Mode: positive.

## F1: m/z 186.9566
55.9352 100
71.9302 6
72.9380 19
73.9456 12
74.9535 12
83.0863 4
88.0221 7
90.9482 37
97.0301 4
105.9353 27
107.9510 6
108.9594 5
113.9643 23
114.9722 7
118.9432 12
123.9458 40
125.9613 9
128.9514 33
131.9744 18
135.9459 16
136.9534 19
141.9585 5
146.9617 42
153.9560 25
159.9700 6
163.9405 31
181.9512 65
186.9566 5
Likely inorganic or metal-containing ion. (p = 0.80). It comes off at 6.0 min.

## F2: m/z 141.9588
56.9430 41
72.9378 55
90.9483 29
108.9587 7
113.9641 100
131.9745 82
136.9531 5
Likely inorganic or metal-containing ion. (p = 0.80). It comes off at 6.0 min.

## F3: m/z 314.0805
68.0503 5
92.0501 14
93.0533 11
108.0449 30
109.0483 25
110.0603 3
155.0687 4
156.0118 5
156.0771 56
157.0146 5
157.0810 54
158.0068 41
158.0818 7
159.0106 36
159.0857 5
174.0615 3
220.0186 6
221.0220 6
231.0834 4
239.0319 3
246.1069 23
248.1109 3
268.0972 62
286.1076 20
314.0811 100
No annotation. It comes off at 6.2 min.

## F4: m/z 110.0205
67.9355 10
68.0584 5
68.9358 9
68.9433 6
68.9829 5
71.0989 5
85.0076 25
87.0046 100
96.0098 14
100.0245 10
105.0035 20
Probably not a sample metabolite as such: magnesium adduct ion, MgC2H4N3O+. (p = 0.92). It comes off at 6.2 min.

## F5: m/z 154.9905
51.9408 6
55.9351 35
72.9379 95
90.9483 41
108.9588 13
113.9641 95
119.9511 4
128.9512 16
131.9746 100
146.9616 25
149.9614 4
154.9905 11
Likely inorganic or metal-containing ion. (p = 0.80). It comes off at 6.2 min.

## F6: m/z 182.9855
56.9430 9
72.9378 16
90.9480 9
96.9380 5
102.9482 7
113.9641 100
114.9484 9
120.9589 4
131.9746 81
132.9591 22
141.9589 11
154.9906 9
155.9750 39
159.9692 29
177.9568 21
Likely inorganic or metal-containing ion. (p = 0.80). It comes off at 6.3 min.

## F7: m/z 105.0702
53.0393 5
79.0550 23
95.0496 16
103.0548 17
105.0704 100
Composition C8H9+; not identified further. It comes off at 6.5 min.

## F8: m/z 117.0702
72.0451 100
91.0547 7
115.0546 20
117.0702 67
Composition C9H9+; not identified further. Possibly formed in the source. Some main peaks are unassigned, so the spectrum may be mixed. It comes off at 6.5 min.

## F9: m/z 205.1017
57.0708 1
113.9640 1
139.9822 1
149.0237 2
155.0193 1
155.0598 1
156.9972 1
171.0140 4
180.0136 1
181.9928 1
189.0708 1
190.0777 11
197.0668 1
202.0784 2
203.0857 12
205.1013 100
Composition C16H13+; not identified further. Possibly formed in the source. It comes off at 6.5 min.

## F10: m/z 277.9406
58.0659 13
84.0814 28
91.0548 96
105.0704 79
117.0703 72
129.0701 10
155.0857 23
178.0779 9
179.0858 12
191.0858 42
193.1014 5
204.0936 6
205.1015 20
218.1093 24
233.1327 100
No annotation. It comes off at 6.5 min.

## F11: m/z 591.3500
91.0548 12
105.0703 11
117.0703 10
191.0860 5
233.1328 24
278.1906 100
Formula candidates: C28H51N2O11+ (83% of fragment height). Assuming C28H51N2O11+: fragments: 278.1906 C20H24N+, 233.1328 C18H17+, 191.0860 C15H11+, 117.0703 C9H9+, 105.0703 C8H9+, 91.0548 C7H7+. It comes off at 6.6 min.

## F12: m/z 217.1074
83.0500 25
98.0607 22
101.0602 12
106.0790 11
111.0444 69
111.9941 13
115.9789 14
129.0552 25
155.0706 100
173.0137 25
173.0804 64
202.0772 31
Unknown. It comes off at 6.6 min.

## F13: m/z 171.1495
55.0550 10 = C4H7+
69.0707 8 = C5H9+
72.0451 87 = C3H6NO+
83.0861 16 = C6H11+
89.0716 100 = C3H9N2O+
89.9401 7
95.0860 5 = C7H11+
125.8873 5
125.9610 9
148.9771 19
159.8786 5
171.1493 97 = precursor
C9H19N2O+; most likely C9H18N2O as [M+H]+. No structure assigned. (p = 0.89). It comes off at 6.9 min.
Candidates for C9H18N2O [M+H]+, with the chance of each: 0.28 3-Cyclohexyl-1,1-dimethylurea, CN(C)C(=O)NC1CCCCC1 | 0.72 something else

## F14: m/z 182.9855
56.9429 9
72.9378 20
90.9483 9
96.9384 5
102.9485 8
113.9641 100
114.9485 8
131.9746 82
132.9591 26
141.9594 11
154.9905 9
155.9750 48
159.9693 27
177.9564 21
Likely inorganic or metal-containing ion. (p = 0.80). It comes off at 6.9 min.

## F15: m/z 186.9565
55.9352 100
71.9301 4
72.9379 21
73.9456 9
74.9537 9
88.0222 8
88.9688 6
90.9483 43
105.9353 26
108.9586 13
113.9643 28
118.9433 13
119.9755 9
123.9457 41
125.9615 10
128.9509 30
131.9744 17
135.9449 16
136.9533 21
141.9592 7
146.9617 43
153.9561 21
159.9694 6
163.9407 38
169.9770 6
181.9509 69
Likely inorganic or metal-containing ion. (p = 0.80). It comes off at 7.0 min.

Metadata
Acquired on: Q Exactive HF
Study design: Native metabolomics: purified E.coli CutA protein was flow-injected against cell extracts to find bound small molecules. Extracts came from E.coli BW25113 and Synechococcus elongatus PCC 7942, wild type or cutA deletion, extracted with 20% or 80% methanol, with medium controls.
Run type: pooled QC
Dataset: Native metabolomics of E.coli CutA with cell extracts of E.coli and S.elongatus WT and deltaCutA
